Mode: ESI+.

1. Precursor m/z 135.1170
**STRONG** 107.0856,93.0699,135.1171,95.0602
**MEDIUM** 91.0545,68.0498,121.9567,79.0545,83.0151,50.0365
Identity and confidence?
Composition C10H15+; not identified further. May be an in-source fragment. Observed at 394 s.

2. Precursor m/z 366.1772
**STRONG** 150.0775 [C6H8N5+]
**MEDIUM** 217.1071 [C10H17O5+],366.1769 [C16H24N5O5+ precursor]
**WEAK** 57.0703 [C4H9+],151.0806,85.0649,164.0930,86.0966,97.0285,69.0338
Best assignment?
Tentative composition C16H24N5O5+. Likely class: Purine nucleosides. Observed at 182 s.

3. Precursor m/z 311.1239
**STRONG** 179.0453 [C8H7N2O3+],86.0965 [C5H12N+]
**MEDIUM** 70.0654 [C4H8N+],120.0811 [C8H10N+],191.0454 [C9H7N2O3+],129.1024 [C6H13N2O+],84.0809 [C5H10N+],151.0504 [C7H7N2O2+],72.0811 [C4H10N+],57.0704 [C4H9+]
What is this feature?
Tentative composition C14H19N2O6+. Observed at 159 s.

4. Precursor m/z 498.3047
**STRONG** 129.1024 [C6H13N2O+],70.0654 [C4H8N+],72.0810 [C4H10N+],86.0965 [C5H12N+]
**MEDIUM** 116.0707 [C5H10NO2+],187.1079 [C8H15N2O3+],84.0808 [C5H10N+],157.0972 [C7H13N2O2+],214.1187 [C9H16N3O3+],356.2289 [C16H30N5O4+]
Annotation?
Likely formula C22H39N7O6 ([M+H]+, ion C22H40N7O6+). A better scan would help confirm this. Observed at 132 s.

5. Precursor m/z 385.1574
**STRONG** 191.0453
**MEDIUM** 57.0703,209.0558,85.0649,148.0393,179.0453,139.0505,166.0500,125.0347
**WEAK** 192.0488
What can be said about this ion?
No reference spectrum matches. No formula scored well. By mass alone: 139.0505 C6H7N2O2+, 125.0347 C5H5N2O2+, 85.0649 C5H9O+, 57.0703 C4H9+. Observed at 210 s.

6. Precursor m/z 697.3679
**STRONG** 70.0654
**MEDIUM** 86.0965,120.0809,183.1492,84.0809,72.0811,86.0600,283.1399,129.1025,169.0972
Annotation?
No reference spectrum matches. No formula scored well. By mass alone: 129.1025 C6H13N2O+, 120.0809 C8H10N+, 86.0965 C5H12N+, 86.0600 C4H8NO+, 84.0809 C5H10N+, 72.0811 C4H10N+, 70.0654 C4H8N+. Possible markers: 120.0809 (phenylalanine immonium), 86.0965 (leucine or isoleucine immonium), 84.0809 (lysine or pipecolate immonium). Observed at 182 s.

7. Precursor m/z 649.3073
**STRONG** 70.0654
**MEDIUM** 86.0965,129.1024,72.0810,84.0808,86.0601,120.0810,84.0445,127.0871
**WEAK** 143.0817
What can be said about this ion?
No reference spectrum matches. No formula scored well. By mass alone: 143.0817 C6H11N2O2+, 129.1024 C6H13N2O+, 127.0871 C6H11N2O+, 120.0810 C8H10N+, 86.0965 C5H12N+, 86.0601 C4H8NO+, 84.0808 C5H10N+, 84.0445 C4H6NO+, 72.0810 C4H10N+, 70.0654 C4H8N+. Possible markers: 86.0965 (leucine or isoleucine immonium), 84.0808 (lysine or pipecolate immonium), 70.0654 (proline immonium). Observed at 146 s.

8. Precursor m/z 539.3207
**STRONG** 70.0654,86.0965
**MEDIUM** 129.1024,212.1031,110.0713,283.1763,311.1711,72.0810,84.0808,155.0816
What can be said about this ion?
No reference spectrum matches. No formula scored well. By mass alone: 155.0816 C7H11N2O2+, 129.1024 C6H13N2O+, 110.0713 C5H8N3+, 86.0965 C5H12N+, 84.0808 C5H10N+, 72.0810 C4H10N+, 70.0654 C4H8N+. Possible markers: 110.0713 (histidine immonium), 86.0965 (leucine or isoleucine immonium), 84.0808 (lysine or pipecolate immonium). Observed at 155 s.

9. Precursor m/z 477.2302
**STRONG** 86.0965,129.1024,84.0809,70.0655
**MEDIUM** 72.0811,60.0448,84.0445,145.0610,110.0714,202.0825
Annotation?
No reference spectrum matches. No formula scored well. By mass alone: 145.0610 C5H9N2O3+, 129.1024 C6H13N2O+, 110.0714 C5H8N3+, 86.0965 C5H12N+, 84.0809 C5H10N+, 84.0445 C4H6NO+, 72.0811 C4H10N+, 70.0655 C4H8N+, 60.0448 C2H6NO+. Possible markers: 110.0714 (histidine immonium), 86.0965 (leucine or isoleucine immonium), 84.0809 (lysine or pipecolate immonium). Observed at 36 s.

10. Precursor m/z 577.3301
**STRONG** 70.0654 [C4H8N+],86.0965 [C5H12N+]
**MEDIUM** 129.1026 [C6H13N2O+],72.0810 [C4H10N+],120.0809 [C8H10N+],84.0809 [C5H10N+],110.0714 [C5H8N3+],84.0445 [C4H6NO+],116.0708 [C5H10NO2+]
**WEAK** 69.0702 [C5H9+]
Annotation?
Likely formula C26H46N6O7 ([M+Na]+, ion C26H46N6NaO7+). This ion alone may not settle the call. Observed at 171 s.

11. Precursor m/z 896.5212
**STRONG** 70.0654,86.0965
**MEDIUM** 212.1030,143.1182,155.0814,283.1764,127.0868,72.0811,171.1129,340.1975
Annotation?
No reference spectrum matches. No formula scored well. By mass alone: 143.1182 C7H15N2O+, 127.0868 C6H11N2O+, 86.0965 C5H12N+, 72.0811 C4H10N+, 70.0654 C4H8N+. Possible markers: 86.0965 (leucine or isoleucine immonium), 70.0654 (proline immonium). Observed at 180 s.

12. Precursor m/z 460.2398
**STRONG** 86.0965 [C5H12N+],129.1025 [C6H13N2O+],72.0812 [C4H10N+]
**MEDIUM** 70.0654 [C4H8N+],84.0809 [C5H10N+],102.0550 [C4H8NO2+],74.0602 [C3H8NO+],157.0971 [C7H13N2O2+],199.1805 [C11H23N2O+]
**WEAK** 84.0445 [C4H6NO+]
What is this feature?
Likely formula C19H33N5O8 ([M+H]+, ion C19H34N5O8+). Observed at 78 s.

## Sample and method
Source: Bacteroides uniformis
Acquired on: Q Exactive
Preparation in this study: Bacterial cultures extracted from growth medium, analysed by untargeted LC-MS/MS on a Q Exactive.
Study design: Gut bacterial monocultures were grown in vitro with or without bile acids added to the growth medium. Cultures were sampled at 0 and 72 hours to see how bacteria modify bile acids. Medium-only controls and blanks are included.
Time: 72 h
Strain: G000154205 | Bacteroides_uniformis_AO9
Treatment: no bile acids (control)
Material: bacterial culture
Dataset: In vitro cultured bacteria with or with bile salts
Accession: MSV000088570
